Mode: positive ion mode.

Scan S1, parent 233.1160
147.0790:3 161.0580:3 165.0533:10[C9H9O3+] 175.0736:9[C11H11O2+] 176.0793:2 189.0897:9[C12H13O2+] 190.0975:21[C12H14O2+•] 191.1002:2 203.0690:16[C12H11O3+] 204.0729:2 217.0853:3[C13H13O3+] 218.0926:70[C13H14O3+•] 219.0957:7 233.1159:100[precursor]
-> Ion formula probably C14H17O3+. Retention time: 4.5 min.
Candidates for C14H16O3 [M+H]+, with the chance of each: 0.06 1,4,6-trimethoxy-2-methylnaphthalene, COc1ccc2c(OC)c(C)cc(OC)c2c1; 0.06 Spiciferone G, CCC1(C)C=CC(=O)c2c1oc(C)c(C)c2=O; 0.88 not listed

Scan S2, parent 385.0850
95.0480:8[C6H7O+] 123.0426:5 131.0359:3 132.0428:100[C8H6NO+] 133.0463:11 134.0589:2 150.0535:5[C8H8NO2+] 160.0381:30[C9H6NO2+] 161.0429:5 178.0479:5[C9H8NO3+] 187.0495:2 215.0445:4 254.0685:5 255.1181:3 262.0389:3 263.0460:3 263.0787:2 264.0868:2 281.0912:7[C16H13N2O3+] 291.0765:3 292.0837:3 309.0862:8 310.0914:4 319.0704:5 320.0751:2 337.0826:3 338.0874:2 357.0882:2
-> Ion formula probably C19H17N2O5S+. Retention time: 3.8 min.

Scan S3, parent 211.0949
69.0325:17[C4H5O+] 79.0537:6[C6H7+] 81.0667:9 83.0119:19[C4H3O2+] 101.0178:5 107.0843:7[C8H11+] 109.0631:31[C7H9O+] 111.0436:7[C6H7O2+] 113.0588:12[C6H9O2+] 123.0778:5 125.0211:34 126.0666:11 127.0748:4 137.0577:40[C8H9O2+] 139.0365:6 140.0403:5 149.0941:4[C10H13O+] 153.0523:62 154.0616:70[C8H10O3+•] 155.0685:100[C8H11O3+] 156.0716:11
-> Ion formula probably C11H15O4+. Retention time: 2.9 min.

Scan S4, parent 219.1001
91.0536:6[C7H7+] 123.0786:8[C8H11O+] 138.0978:5 151.0358:14 160.0488:5 161.0990:6 189.0539:12[C11H9O3+] 191.0724:6 203.0684:7[C12H11O3+] 204.0768:62[C12H12O3+•] 205.0785:14 211.0517:5 219.1012:100[precursor]
-> Ion C13H15O3+, likely [M+H]+ of C13H14O3; structure open. Retention time: 3.8 min.

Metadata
Species: Geosmithia putterillii
Mass spectrometer: impact HD
Study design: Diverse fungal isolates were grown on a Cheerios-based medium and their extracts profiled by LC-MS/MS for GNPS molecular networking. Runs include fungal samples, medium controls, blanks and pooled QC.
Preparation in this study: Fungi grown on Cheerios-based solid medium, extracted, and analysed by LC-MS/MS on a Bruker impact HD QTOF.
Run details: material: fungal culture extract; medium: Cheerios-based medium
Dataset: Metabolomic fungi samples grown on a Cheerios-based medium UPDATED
Keywords: Metabolomic, fungi, Microbes, Cheerios
MassIVE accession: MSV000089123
